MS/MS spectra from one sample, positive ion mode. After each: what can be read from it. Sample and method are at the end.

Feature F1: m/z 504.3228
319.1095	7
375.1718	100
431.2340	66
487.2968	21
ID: Tentative composition C29H47NO4P+. Estimated probability 0.59. Retention 5.2 min.
Peak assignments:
487.2968: C29H44O4P+ (NH3 lost)
431.2340: C25H36O4P+ (C4H11N lost)
375.1718: C21H28O4P+
319.1095: C17H20O4P+
Chance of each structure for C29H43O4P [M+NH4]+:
CC(C)(C)c1cc2c(c(C(C)(C)C)c1)OP(=O)(O)Oc1c(cc(C(C)(C)C)cc1C(C)(C)C)C2, p=0.47
none of these, p=0.53

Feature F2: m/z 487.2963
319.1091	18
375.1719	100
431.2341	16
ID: Tentatively CC(C)(C)c1cc2c(c(C(C)(C)C)c1)OP(=O)(O)Oc1c(cc(C(C)(C)C)cc1C(C)(C)C)C2 (C29H43O4P, [M+H]+). Class: Organic phosphoric acids and derivatives. Estimated probability 0.54. Retention 5.3 min.
Peak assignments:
431.2341: C25H36O4P+ (C4H8 lost)
375.1719: C21H28O4P+
319.1091: C17H20O4P+
Chance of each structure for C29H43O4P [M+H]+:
CC(C)(C)c1cc2c(c(C(C)(C)C)c1)OP(=O)(O)Oc1c(cc(C(C)(C)C)cc1C(C)(C)C)C2, p=0.54
CC(C)(C)c1ccc2c(C(C)(C)C)c1Cc1c(C(C)(C)C)ccc(c1C(C)(C)C)OP(=O)(O)O2, p=0.04
COP1(=O)Oc2c(cc(C(C)(C)C)cc2C(C)(C)C)-c2cc(C(C)(C)C)cc(C(C)(C)C)c2O1, p=0.04
CC(C)(C)c1cc2c(c(C(C)(C)C)c1)Cc1c(cc(C(C)(C)C)cc1C(C)(C)C)OP(=O)(O)O2, p=0.04
none of these, p=0.34

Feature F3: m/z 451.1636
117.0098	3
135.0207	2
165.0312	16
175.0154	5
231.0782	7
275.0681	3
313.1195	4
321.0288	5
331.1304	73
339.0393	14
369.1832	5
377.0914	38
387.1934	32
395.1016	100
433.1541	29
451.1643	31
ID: Neutral losses: H2O to 433.1541, C4H8 to 395.1016. Ranked ion formulas (unconfirmed): C19H33O8P2+ (100% of fragment height). If right, neutral C19H32O8P2, [M+H]+. If C19H33O8P2+: assigned ions: 433.1541 C19H31O7P2+, 395.1016 C15H25O8P2+, 377.0914 C15H23O7P2+, 369.1832 C19H30O5P+, 339.0393 C11H17O8P2+, 321.0288 C11H15O7P2+, 313.1195 C15H22O5P+, 231.0782 C10H16O4P+, 175.0154 C6H8O4P+, 165.0312 C5H10O4P+. Retention 5.3 min.

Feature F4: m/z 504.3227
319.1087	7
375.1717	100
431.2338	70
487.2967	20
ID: Tentative composition C29H47NO4P+. Estimated probability 0.59. Retention 5.4 min.
Peak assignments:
487.2967: C29H44O4P+ (NH3 lost)
431.2338: C25H36O4P+ (C4H11N lost)
375.1717: C21H28O4P+
319.1087: C17H20O4P+
Chance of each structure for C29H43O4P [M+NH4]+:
CC(C)(C)c1cc2c(c(C(C)(C)C)c1)OP(=O)(O)Oc1c(cc(C(C)(C)C)cc1C(C)(C)C)C2, p=0.47
none of these, p=0.53

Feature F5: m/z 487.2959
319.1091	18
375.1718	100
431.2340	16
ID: Tentatively CC(C)(C)c1cc2c(c(C(C)(C)C)c1)OP(=O)(O)Oc1c(cc(C(C)(C)C)cc1C(C)(C)C)C2 (C29H43O4P, [M+H]+). Class: Organic phosphoric acids and derivatives. Estimated probability 0.54. Retention 5.4 min.
Peak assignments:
431.2340: C25H36O4P+ (C4H8 lost)
375.1718: C21H28O4P+
319.1091: C17H20O4P+
Chance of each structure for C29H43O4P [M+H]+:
CC(C)(C)c1cc2c(c(C(C)(C)C)c1)OP(=O)(O)Oc1c(cc(C(C)(C)C)cc1C(C)(C)C)C2, p=0.54
CC(C)(C)c1ccc2c(C(C)(C)C)c1Cc1c(C(C)(C)C)ccc(c1C(C)(C)C)OP(=O)(O)O2, p=0.04
COP1(=O)Oc2c(cc(C(C)(C)C)cc2C(C)(C)C)-c2cc(C(C)(C)C)cc(C(C)(C)C)c2O1, p=0.04
CC(C)(C)c1cc2c(c(C(C)(C)C)c1)Cc1c(cc(C(C)(C)C)cc1C(C)(C)C)OP(=O)(O)O2, p=0.04
none of these, p=0.34

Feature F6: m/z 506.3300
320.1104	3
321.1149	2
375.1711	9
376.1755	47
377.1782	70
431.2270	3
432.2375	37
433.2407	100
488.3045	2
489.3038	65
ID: Neutral losses: NH3 to 489.3038. Retention 5.5 min.

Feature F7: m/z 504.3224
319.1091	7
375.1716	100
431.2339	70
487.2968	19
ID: Tentative composition C29H47NO4P+. Estimated probability 0.59. Retention 5.5 min.
Peak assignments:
487.2968: C29H44O4P+ (NH3 lost)
431.2339: C25H36O4P+ (C4H11N lost)
375.1716: C21H28O4P+
319.1091: C17H20O4P+
Chance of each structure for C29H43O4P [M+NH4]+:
CC(C)(C)c1cc2c(c(C(C)(C)C)c1)OP(=O)(O)Oc1c(cc(C(C)(C)C)cc1C(C)(C)C)C2, p=0.47
none of these, p=0.53

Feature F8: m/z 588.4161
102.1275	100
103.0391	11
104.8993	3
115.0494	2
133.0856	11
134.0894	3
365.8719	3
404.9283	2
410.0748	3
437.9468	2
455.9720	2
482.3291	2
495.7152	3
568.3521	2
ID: Low-mass fragments fit 133.0856 C6H13O3+, 103.0391 C4H7O3+, 102.1275 C6H16N+. Retention 5.6 min.

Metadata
Mass spectrometer: LTQ Velos ETD
Study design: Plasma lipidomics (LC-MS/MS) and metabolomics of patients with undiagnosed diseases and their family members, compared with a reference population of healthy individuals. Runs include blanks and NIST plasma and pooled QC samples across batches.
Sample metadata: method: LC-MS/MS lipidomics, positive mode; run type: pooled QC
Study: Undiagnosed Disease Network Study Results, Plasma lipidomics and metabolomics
